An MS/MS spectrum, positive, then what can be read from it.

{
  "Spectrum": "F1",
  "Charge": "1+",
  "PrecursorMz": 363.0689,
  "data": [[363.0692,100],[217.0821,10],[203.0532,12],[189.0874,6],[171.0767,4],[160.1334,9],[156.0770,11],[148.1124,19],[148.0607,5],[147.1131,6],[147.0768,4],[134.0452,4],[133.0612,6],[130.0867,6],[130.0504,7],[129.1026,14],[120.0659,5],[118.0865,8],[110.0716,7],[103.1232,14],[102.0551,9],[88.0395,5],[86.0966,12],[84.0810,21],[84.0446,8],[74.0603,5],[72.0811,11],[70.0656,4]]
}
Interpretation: Low-mass fragments fit 171.0767 C7H11N2O3+, 160.1334 C8H18NO2+, 156.0770 C6H10N3O2+, 148.1124 C10H14N+, 148.0607 C5H10NO4+, 147.1131 C6H15N2O2+, 147.0768 C5H11N2O3+, 130.0867 C6H12NO2+, 130.0504 C5H8NO3+, 129.1026 C6H13N2O+, 120.0659 C4H10NO3+, 118.0865 C5H12NO2+, 110.0716 C5H8N3+, 103.1232 C5H15N2+, 102.0551 C4H8NO2+, 88.0395 C3H6NO2+, 86.0966 C5H12N+, 84.0810 C5H10N+, 84.0446 C4H6NO+, 74.0603 C3H8NO+, 72.0811 C4H10N+, 70.0656 C4H8N+. Often a marker: 110.0716 (histidine immonium), 86.0966 (leucine or isoleucine immonium), 84.0810 (lysine or pipecolate immonium); isomers are possible. Formula: undetermined. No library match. Retention 16 s.

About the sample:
Sample origin: Homo sapiens
Acquired on: Q Exactive
Preparation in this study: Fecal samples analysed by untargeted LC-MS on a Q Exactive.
Material: feces
Clinical group: inflammatory bowel disease
Title: IBD Stool Samples Metabolomics
Tags: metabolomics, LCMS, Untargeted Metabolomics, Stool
